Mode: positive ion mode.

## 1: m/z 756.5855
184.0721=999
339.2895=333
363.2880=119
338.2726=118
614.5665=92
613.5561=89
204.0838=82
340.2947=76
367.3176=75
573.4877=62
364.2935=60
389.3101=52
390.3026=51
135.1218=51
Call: Best ion formula, uncertain: C43H83NO7P+. Confidence 0.57. RT = 6.7 min.
Assigned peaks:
  613.5561: C41H73O3+ (C2H10NO4P lost)
  573.4877: C37H65O4+ (C6H18NO3P lost)
  367.3176: C23H43O3+
  364.2935: C19H43NO3P+
  363.2880: C23H39O3+
  339.2895: C21H39O3+

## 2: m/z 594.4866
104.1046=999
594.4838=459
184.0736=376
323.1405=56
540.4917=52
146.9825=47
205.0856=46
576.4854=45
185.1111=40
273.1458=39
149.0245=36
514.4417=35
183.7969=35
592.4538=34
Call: Best ion formula, uncertain: C32H69NO6P+. Much of the strong signal is not assigned to this ion. RT = 8.7 min

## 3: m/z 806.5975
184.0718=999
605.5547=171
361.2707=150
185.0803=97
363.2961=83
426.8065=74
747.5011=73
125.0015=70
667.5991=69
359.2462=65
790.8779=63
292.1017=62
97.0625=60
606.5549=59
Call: Best ion formula, uncertain: C47H85NO7P+. RT = 7.3 min.
Assigned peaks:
  667.5991: C45H79O3+ (C2H6NO4P lost)
  361.2707: C23H37O3+
  185.0803: C9H13O4+

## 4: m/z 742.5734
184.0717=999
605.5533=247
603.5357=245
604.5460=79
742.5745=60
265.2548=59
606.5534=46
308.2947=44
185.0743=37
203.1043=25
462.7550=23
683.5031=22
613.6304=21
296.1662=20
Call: C42H81NO7P+; most likely C42H80NO7P as [M+H]+. No structure assigned. Class: Glycerophospholipids. Confidence 0.90. RT = 7.0 min.
Assigned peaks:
  742.5745: precursor
  606.5534: C35H77NO4P+ (C7H4O3 lost)
  605.5533: C39H73O4+ (C3H8NO3P lost)
  603.5357: C39H71O4+ (C3H10NO3P lost)
  308.2947: C20H38NO+

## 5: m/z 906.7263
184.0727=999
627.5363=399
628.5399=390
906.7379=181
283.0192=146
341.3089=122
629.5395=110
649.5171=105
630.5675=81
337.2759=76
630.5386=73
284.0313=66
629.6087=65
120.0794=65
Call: A weak lead: PC O-46:5, C54H100NO7P, [M+H]+. A better scan would help confirm this. Confidence 0.69. RT = 8.4 min.
Assigned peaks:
  906.7379: precursor
  649.5171: C36H74O7P+
  628.5399: C37H75NO4P+
  627.5363: C41H71O4+
  120.0794: C8H10N+

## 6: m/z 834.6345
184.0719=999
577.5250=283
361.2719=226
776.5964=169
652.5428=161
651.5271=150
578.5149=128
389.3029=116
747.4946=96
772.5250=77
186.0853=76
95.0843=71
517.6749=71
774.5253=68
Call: Best ion formula, uncertain: C49H89NO7P+. A better scan would help confirm this. Confidence 0.73. RT = 7.5 min.
Assigned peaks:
  776.5964: C46H83NO6P+ (C3H6O lost)
  578.5149: C36H68NO4+
  577.5250: C34H74O4P+
  389.3029: C25H41O3+
  361.2719: C23H37O3+
  95.0843: C7H11+

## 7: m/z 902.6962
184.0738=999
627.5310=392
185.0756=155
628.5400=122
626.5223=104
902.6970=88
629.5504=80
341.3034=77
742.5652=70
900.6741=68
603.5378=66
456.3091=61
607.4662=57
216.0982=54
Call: C54H97NO7P+; most likely C54H96NO7P as [M+H]+. No structure assigned. Confidence 0.74. RT = 8.7 min.
Assigned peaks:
  902.6970: precursor
  629.5504: C41H73O4+
  628.5400: C37H75NO4P+
  627.5310: C41H71O4+
  626.5223: C37H73NO4P+
  603.5378: C39H71O4+
  341.3034: C21H41O3+
  216.0982: C6H19NO5P+

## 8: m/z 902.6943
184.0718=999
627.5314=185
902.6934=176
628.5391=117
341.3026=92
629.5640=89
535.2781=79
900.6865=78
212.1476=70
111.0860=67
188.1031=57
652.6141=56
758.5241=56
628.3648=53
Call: A weak lead: PC O-46:7, C54H96NO7P, [M+H]+. A better scan would help confirm this. Confidence 0.63. RT = 8.5 min.
Assigned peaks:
  628.5391: C37H75NO4P+
  627.5314: C41H71O4+
  535.2781: C29H44O7P+
  341.3026: C21H41O3+

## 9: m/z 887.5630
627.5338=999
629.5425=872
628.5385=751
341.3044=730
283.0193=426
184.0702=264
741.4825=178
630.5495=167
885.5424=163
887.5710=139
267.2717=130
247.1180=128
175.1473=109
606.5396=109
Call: C47H84O13P+; most likely C47H83O13P as [M+H]+. No structure assigned. Class: Glycerophospholipids. Confidence 0.74. RT = 6.9 min.
Assigned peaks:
  887.5710: precursor
  627.5338: C41H71O4+
  341.3044: C21H41O3+
  283.0193: C8H12O9P+
  247.1180: C11H19O6+
  175.1473: C13H19+

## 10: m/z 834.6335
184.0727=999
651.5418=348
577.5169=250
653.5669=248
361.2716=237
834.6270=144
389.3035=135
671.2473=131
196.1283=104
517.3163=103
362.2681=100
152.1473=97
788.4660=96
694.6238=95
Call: Best ion formula, uncertain: C49H89NO7P+. A better scan would help confirm this. Confidence 0.62. RT = 7.1 min.
Assigned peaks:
  834.6270: precursor
  694.6238: C43H85NO3P+ (C6H4O4 lost)
  577.5169: C37H69O4+
  389.3035: C25H41O3+
  362.2681: C22H36NO3+
  361.2716: C23H37O3+

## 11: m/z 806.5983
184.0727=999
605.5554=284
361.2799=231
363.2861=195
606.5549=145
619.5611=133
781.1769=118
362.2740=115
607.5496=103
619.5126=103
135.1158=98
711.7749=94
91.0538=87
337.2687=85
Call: Best ion formula, uncertain: C47H85NO7P+. RT = 7.2 min.
Assigned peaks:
  363.2861: C23H39O3+
  135.1158: C10H15+
  91.0538: C7H7+

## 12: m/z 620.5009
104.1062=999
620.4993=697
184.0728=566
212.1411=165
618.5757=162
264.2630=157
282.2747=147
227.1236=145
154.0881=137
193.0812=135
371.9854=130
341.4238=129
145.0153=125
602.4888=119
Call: A weak lead: LPC O-26:1, C34H70NO6P, [M+H]+. Confidence 0.52. RT = 8.6 min.
Assigned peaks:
  620.4993: precursor
  602.4888: C34H69NO5P+ (H2O lost)
  104.1062: C5H14NO+

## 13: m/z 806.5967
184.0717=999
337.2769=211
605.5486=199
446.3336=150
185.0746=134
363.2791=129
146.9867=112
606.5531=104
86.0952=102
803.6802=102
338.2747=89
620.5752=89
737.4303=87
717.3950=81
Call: Best ion formula, uncertain: C47H85NO7P+. RT = 7.2 min.
Assigned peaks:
  606.5531: C35H77NO4P+
  605.5486: C39H73O4+
  86.0952: C5H12N+

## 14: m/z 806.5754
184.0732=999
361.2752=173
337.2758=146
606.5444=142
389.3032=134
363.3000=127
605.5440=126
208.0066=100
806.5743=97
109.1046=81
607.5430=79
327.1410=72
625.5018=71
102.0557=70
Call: Best ion formula, uncertain: C46H81NO8P+. A better scan would help confirm this. Confidence 0.69. RT = 7.4 min.
Assigned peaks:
  806.5743: precursor
  606.5444: C38H72NO4+
  389.3032: C25H41O3+
  363.3000: C20H44O3P+
  102.0557: C4H8NO2+

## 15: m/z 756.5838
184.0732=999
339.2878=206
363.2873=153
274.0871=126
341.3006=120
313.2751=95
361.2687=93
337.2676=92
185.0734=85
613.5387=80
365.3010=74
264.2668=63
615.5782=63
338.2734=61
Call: Best ion formula, uncertain: C43H83NO7P+. The call may need more than this one scan. Confidence 0.60. RT = 7.0 min.
Assigned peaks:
  365.3010: C23H41O3+
  363.2873: C23H39O3+
  339.2878: C21H39O3+
  264.2668: C18H34N+

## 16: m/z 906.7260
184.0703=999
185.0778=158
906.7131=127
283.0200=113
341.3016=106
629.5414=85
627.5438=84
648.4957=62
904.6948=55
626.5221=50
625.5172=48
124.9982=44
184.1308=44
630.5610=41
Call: Best ion formula, uncertain: C54H101NO7P+. RT = 8.8 min

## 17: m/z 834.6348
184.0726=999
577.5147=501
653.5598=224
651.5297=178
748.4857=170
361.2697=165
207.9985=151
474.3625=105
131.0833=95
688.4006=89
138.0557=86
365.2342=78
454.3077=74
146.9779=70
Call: Best ion formula, uncertain: C49H89NO7P+. RT = 7.2 min.
Assigned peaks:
  577.5147: C37H69O4+
  361.2697: C23H37O3+
  207.9985: C5H7NO6P+
  138.0557: C7H8NO2+

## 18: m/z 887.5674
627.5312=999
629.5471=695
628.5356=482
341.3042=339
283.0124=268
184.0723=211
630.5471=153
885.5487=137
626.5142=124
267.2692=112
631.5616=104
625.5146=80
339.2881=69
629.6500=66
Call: A weak lead: PI 38:4, C47H83O13P, [M+H]+. Confidence 0.52. RT = 8.0 min.
Assigned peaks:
  629.5471: C41H73O4+
  627.5312: C41H71O4+
  341.3042: C21H41O3+
  339.2881: C21H39O3+
  283.0124: C15H8O4P+
  267.2692: C18H35O+

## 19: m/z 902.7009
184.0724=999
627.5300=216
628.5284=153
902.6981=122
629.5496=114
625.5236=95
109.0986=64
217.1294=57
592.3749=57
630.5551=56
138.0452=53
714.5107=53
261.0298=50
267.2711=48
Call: Best ion formula, uncertain: C54H97NO7P+. A better scan would help confirm this. Confidence 0.72. RT = 8.7 min.
Assigned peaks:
  629.5496: C41H73O4+
  628.5284: C40H70NO4+
  592.3749: C33H55NO6P+
  261.0298: C13H10O4P+

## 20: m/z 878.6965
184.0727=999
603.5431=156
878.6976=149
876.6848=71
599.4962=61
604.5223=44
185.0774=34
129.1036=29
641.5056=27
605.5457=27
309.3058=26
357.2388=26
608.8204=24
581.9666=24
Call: C52H97NO7P+; most likely C52H96NO7P as [M+H]+. No structure assigned. Confidence 0.74. RT = 8.0 min.
Assigned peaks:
  878.6976: precursor
  603.5431: C36H76O4P+

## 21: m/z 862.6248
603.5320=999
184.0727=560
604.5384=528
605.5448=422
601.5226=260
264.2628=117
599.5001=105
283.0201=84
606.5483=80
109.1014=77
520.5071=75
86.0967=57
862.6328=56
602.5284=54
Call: A weak lead: PC 42:6, C50H88NO8P, [M+H]+. A better scan would help confirm this. Confidence 0.65. RT = 8.0 min.
Assigned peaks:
  862.6328: precursor
  603.5320: C39H71O4+
  601.5226: C39H69O4+
  599.5001: C39H67O4+
  520.5071: C34H66NO2+
  109.1014: C8H13+
  86.0967: C5H12N+

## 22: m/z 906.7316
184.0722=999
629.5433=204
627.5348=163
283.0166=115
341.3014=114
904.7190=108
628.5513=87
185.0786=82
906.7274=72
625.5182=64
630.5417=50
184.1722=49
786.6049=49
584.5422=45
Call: C54H101NO7P+; most likely C54H100NO7P as [M+H]+. No structure assigned. A better scan would help confirm this. Confidence 0.87. RT = 8.6 min.
Assigned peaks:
  906.7274: precursor
  630.5417: C40H72NO4+
  627.5348: C41H71O4+
  341.3014: C21H41O3+
  185.0786: C9H13O4+

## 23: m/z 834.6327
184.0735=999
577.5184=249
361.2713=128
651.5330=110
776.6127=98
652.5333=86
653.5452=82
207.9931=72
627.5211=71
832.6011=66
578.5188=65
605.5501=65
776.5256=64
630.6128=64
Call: Best ion formula, uncertain: C49H89NO7P+. A better scan would help confirm this. Confidence 0.72. RT = 7.3 min.
Assigned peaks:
  605.5501: C39H73O4+
  577.5184: C37H69O4+
  361.2713: C23H37O3+

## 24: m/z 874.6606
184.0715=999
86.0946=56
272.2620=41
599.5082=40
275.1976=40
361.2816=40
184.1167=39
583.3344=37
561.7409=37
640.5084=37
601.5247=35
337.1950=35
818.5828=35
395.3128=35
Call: A weak lead: PC O-44:7, C52H92NO7P, [M+H]+. A better scan would help confirm this. Confidence 0.67. RT = 8.3 min

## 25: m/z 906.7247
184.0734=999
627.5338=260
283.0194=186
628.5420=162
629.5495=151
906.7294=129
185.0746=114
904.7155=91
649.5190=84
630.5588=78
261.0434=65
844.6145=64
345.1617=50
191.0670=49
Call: A weak lead: PC O-46:5, C54H100NO7P, [M+H]+. A better scan would help confirm this. Confidence 0.68. RT = 8.4 min.
Assigned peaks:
  906.7294: precursor
  649.5190: C36H74O7P+
  630.5588: C37H77NO4P+
  629.5495: C41H73O4+
  628.5420: C37H75NO4P+
  627.5338: C41H71O4+

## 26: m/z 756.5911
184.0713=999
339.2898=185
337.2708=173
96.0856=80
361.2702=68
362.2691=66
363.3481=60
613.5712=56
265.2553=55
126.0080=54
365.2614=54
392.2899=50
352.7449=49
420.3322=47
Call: Best ion formula, uncertain: C43H83NO7P+. Confidence 0.71. RT = 6.7 min.
Assigned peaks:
  392.2899: C20H43NO4P+
  362.2691: C22H36NO3+
  361.2702: C23H37O3+
  339.2898: C21H39O3+
  337.2708: C21H37O3+

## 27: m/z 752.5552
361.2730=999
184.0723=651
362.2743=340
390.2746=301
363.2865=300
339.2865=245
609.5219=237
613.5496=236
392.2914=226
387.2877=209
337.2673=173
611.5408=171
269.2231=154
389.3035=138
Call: Best ion formula, uncertain: C41H80NNaO7P+. Class: Glycerophospholipids. Another ion of the same compound would help confirm this. Confidence 0.88. RT = 7.5 min.
Assigned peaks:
  613.5496: C39H74NaO3+ (C2H6NO4P lost)
  611.5408: C39H72NaO3+ (C2H8NO4P lost)

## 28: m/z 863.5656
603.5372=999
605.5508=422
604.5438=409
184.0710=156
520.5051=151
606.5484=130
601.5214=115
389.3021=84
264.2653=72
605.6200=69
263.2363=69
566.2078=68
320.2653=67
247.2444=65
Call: Likely the lipid PI 36:2 (C45H83O13P, [M+H]+). Confidence 0.74. RT = 7.3 min.
Assigned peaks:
  605.6200: C41H81O2+
  605.5508: C39H73O4+
  603.5372: C39H71O4+
  601.5214: C39H69O4+
  389.3021: C25H41O3+
  263.2363: C18H31O+

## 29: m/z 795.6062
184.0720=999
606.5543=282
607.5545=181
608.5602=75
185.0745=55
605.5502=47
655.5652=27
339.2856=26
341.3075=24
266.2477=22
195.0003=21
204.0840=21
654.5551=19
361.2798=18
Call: Best ion formula, uncertain: C45H84N2O7P+. Another ion of the same compound would help confirm this. Confidence 0.52. RT = 7.3 min

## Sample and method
Organism: Homo sapiens
Instrument: maXis
Run details: a blank or control run
Study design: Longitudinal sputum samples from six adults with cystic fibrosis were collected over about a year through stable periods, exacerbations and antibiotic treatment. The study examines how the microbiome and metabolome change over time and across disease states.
Sample: clinical group: cystic fibrosis; method: Bruker maXis Impact II, C18 reversed-phase LC-MS/MS; material: sputum; extract: ethyl acetate and methanol
Title: Longitudinal CF Sputum Samples
Repository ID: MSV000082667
